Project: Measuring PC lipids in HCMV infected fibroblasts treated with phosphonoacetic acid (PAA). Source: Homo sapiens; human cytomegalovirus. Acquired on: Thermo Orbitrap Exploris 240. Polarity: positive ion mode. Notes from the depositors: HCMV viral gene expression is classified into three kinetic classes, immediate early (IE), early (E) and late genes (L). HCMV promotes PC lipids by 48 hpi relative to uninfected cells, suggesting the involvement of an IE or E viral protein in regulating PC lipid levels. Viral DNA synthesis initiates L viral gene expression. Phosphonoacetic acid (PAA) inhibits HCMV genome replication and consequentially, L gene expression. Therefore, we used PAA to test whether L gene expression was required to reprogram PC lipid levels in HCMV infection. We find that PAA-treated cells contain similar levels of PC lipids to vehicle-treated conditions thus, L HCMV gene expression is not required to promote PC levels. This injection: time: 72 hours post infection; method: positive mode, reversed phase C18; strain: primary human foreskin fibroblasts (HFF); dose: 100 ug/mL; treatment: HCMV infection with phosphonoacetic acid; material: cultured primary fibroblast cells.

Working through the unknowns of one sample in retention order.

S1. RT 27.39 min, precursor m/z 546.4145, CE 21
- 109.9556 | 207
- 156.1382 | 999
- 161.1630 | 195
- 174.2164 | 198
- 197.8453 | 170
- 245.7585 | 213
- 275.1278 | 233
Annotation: Candidate ion formulas, none certain: C33H56NO5+ 0.08.

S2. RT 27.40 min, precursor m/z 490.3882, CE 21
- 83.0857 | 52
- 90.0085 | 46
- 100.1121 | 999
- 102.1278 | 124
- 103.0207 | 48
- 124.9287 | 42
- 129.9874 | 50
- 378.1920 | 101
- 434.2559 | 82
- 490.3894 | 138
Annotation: Best ion formula, uncertain: C30H52NO4+.
Structure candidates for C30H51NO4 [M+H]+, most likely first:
  CCCCCCNC(=O)CCC(C)C1CCC2C3C(O)CC4CC(O)CCC4(C)C3CC(=O)C12C (in silico) (12%)
  CC(CCC(=O)NC1CCCCC1)C1CCC2C3C(O)CC4CC(O)CCC4(C)C3CC(O)C12C (5%)
  other (83%)

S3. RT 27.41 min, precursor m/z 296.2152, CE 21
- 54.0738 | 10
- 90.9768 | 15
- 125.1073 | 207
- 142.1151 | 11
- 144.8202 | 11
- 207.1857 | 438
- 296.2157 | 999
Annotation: Candidate ion formulas, none certain: C16H30N3S+ 0.12.

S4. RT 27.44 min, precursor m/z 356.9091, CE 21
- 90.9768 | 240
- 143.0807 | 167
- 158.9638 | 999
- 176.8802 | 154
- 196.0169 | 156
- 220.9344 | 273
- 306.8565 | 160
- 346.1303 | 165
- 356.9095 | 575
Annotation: Reads as inorganic or metal-containing ion.

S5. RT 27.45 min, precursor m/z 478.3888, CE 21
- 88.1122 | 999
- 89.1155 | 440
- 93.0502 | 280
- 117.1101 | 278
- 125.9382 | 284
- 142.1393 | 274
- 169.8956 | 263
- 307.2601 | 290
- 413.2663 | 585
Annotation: Best ion formula, uncertain: C29H52NO4+. Some main peaks are unassigned, so the spectrum may be mixed.

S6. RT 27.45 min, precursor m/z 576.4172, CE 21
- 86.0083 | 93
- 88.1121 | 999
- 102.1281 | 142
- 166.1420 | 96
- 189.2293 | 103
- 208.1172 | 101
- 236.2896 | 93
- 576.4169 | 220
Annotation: Not annotated.

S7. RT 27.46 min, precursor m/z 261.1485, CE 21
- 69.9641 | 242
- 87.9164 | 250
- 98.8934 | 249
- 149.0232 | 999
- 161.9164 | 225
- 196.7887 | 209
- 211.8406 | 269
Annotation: Best ion formula, uncertain: C16H21O3+.

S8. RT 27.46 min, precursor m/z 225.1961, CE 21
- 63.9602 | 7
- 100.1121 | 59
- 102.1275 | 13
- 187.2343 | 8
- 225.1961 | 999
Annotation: C13H25N2O+; most likely C13H24N2O as [M+H]+. No structure assigned.
Structure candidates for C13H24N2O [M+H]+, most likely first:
  Dicyclohexylurea, O=C(NC1CCCCC1)NC1CCCCC1 (36%)
  other (64%)

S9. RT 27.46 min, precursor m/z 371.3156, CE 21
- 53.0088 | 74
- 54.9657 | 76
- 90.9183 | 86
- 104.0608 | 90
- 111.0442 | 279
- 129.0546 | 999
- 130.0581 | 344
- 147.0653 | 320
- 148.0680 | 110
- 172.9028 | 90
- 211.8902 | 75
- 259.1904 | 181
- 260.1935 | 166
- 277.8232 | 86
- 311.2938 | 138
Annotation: Losses from the precursor: C2H4O2 to 311.2938. [M+H]+ of C22H42O4, probably Di(2-ethylhexyl) adipate, CCCCC(CC)COC(=O)CCCCC(=O)OCC(CC)CCCC. Class: Fatty Acyls. This scan alone may not settle the call.
Structure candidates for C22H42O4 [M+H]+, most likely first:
  Di(2-ethylhexyl) adipate, CCCCC(CC)COC(=O)CCCCC(=O)OCC(CC)CCCC (84%)
  Dioctyl adipate, CCCCCCCCOC(=O)CCCCC(=O)OCCCCCCCC (3%)
  other (13%)

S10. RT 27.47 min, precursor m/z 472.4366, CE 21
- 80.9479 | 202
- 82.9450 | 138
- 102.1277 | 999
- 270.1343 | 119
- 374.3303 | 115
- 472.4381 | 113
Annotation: Candidate ion formulas, none certain: C28H58NO4+ 0.13.

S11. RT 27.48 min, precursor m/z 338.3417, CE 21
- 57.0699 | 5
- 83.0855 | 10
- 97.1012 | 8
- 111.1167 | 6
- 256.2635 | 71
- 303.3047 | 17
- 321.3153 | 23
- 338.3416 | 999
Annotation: Losses from the precursor: NH3 to 321.3153, H2O + NH3 to 303.3047. Main product ions: 321.3153 C22H41O+, 303.3047 C22H39+, 256.2635 C16H34NO+, 111.1167 C8H15+, 97.1012 C7H13+, 83.0855 C6H11+. C22H44NO+; most likely C22H43NO as [M+H]+. No structure assigned.
Structure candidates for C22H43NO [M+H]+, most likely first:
  N-cyclohexylhexadecanamide, CCCCCCCCCCCCCCCC(=O)NC1CCCCC1 (11%)
  other (89%)

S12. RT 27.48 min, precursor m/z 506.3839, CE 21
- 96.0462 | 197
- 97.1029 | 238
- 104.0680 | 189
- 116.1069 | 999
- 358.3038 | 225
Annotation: Best ion formula, uncertain: C30H52NO5+.

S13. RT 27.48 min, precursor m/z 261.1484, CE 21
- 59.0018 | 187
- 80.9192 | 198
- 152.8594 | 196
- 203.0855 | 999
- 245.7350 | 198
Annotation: Best ion formula, uncertain: C16H21O3+. This scan alone may not settle the call. Some main peaks are unassigned, so the spectrum may be mixed.

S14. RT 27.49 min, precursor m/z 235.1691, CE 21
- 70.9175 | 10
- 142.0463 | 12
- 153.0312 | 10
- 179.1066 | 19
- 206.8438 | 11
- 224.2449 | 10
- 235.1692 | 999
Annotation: Losses from the precursor: C4H8 to 179.1066. C15H23O2+; most likely C15H22O2 as [M+H]+. No structure assigned.

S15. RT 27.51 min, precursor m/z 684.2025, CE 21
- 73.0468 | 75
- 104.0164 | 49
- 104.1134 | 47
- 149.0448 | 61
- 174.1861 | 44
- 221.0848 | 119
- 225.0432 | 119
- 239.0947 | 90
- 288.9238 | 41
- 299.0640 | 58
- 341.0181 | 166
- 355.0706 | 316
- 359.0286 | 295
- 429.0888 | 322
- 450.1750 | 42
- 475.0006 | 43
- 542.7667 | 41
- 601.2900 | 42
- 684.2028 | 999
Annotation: Reads as siloxane background ion.

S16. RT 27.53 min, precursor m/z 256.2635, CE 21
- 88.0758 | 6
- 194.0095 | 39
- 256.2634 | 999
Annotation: The ion is C16H34NO+. Possibly formed in the source.
